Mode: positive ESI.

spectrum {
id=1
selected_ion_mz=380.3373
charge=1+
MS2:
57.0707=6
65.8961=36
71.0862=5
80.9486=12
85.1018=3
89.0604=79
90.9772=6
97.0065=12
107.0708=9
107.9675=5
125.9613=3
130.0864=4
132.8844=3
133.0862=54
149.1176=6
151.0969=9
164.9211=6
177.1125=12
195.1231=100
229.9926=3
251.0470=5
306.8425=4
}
Tentatively 3,6,9,12-Tetraoxatetracosan-1-ol, CCCCCCCCCCCCOCCOCCOCCOCCO or a related isomer (C20H42O5, [M+NH4]+). Retention time: 157 s. CE 27.5.
Ranked candidates for C20H42O5 [M+NH4]+: 3,6,9,12-Tetraoxatetracosan-1-ol, CCCCCCCCCCCCOCCOCCOCCOCCO: 0.59; 2-[2-[2-(2-dodecan-2-yloxyethoxy)ethoxy]ethoxy]ethanol, CCCCCCCCCCC(C)OCCOCCOCCOCCO: 0.15; none of these: 0.26
Annotated peaks: 57.0707: C4H9+; 71.0862: C5H11+; 107.0708: C4H11O3+; 149.1176: C7H17O3+; 151.0969: C6H15O4+; 195.1231: C8H19O5+ (loss of C12H27N)

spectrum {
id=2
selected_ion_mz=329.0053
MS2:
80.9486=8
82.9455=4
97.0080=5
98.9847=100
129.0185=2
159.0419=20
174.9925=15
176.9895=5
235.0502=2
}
Tentative composition C9H19Cl3O4P+. The selected precursor is its M+2 isotope peak. Retention time: 158 s. CE 27.5.

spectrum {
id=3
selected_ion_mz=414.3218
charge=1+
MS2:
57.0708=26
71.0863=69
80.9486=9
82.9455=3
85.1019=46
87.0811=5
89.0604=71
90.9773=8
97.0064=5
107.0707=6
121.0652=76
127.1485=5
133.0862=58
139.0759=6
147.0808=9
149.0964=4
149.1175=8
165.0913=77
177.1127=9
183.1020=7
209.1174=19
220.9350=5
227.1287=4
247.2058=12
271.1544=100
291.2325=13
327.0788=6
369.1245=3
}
C23H44NO5+; most likely C23H40O5 as [M+NH4]+. No structure assigned. Retention time: 156 s. CE 27.5.
Ranked candidates for C23H40O5 [M+NH4]+: CCCCCCC(C)(C)c1ccc(OCCOCCOCCOCCO)cc1: 0.30; none of these: 0.70
Annotated peaks: 57.0708: C4H9+; 71.0863: C5H11+; 85.1019: C6H13+; 87.0811: C5H11O+; 107.0707: C4H11O3+; 121.0652: C8H9O+; 127.1485: C9H19+; 139.0759: C8H11O2+; 147.0808: C10H11O+; 149.1175: C7H17O3+; 165.0913: C10H13O2+; 183.1020: C10H15O3+; 209.1174: C12H17O3+; 227.1287: C12H19O4+ (loss of C11H25NO); 271.1544: C14H23O5+ (loss of C9H21N)

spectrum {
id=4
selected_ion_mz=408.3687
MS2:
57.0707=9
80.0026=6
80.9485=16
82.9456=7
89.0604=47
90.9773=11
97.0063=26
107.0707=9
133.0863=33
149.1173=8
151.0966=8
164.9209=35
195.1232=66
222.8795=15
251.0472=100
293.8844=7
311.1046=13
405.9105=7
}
Tentative composition C22H50NO5+. Much of the strong signal is not assigned to this ion. The spectrum may be mixed. Retention time: 160 s. CE 27.5.

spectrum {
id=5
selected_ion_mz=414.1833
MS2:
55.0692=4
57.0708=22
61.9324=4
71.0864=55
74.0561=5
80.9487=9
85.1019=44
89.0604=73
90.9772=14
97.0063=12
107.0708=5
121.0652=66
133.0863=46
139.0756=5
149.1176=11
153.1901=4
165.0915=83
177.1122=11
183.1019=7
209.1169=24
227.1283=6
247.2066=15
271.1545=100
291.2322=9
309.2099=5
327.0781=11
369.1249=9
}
Low-mass fragments fit 149.1176 C7H17O3+, 133.0863 C6H13O3+, 121.0652 C8H9O+, 107.0708 C4H11O3+, 89.0604 C4H9O2+, 85.1019 C6H13+. Possible markers: 133.0863 (polyethylene glycol unit), 89.0604 (polyethylene glycol unit). The spectrum may be mixed. Retention time: 160 s. CE 27.5.

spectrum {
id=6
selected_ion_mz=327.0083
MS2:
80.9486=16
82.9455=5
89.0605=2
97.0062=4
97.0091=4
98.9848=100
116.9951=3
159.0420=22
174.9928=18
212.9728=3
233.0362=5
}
Tentative composition C9H19Cl3O4P+. The spectrum may be mixed. Retention time: 158 s. CE 27.5.

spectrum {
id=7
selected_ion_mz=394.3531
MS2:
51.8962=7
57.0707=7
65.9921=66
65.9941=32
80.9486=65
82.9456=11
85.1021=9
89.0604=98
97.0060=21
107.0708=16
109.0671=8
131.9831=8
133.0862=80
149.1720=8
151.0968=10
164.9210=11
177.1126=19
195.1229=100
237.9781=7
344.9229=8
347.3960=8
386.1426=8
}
C21H48NO5+; most likely C21H44O5 as [M+NH4]+. No structure assigned. Class: Organooxygen compounds. Retention time: 160 s. CE 27.5.
Ranked candidates for C21H44O5 [M+NH4]+: 2-[2-[2-(2-tridecoxyethoxy)ethoxy]ethoxy]ethanol, CCCCCCCCCCCCCOCCOCCOCCOCCO: 0.23; CCCCCCCCCCCC(C)OCCOCCOCCOCCO (in silico): 0.04; none of these: 0.73
Annotated peaks: 57.0707: C4H9+; 85.1021: C6H13+; 107.0708: C4H11O3+; 151.0968: C6H15O4+; 195.1229: C8H19O5+ (loss of C13H29N)

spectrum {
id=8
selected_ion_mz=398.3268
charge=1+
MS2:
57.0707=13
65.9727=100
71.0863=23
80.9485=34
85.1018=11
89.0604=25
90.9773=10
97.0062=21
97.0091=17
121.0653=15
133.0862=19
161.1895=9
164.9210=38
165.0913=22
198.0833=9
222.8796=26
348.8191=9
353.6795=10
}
Tentative composition C23H44NO4+. This scan alone may not settle the call. Much of the strong signal is not assigned to this ion. Retention time: 157 s. CE 27.5.

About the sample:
Sample origin: Homo sapiens
Acquired on: Thermo Q Exactive Orbitrap
Material: Adipocyte spheroids
Method: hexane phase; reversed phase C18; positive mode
Strain: TERT-hWA
Time: day 19
Extract: hexane phase
Treatment: adipogenic differentiation cocktail
Data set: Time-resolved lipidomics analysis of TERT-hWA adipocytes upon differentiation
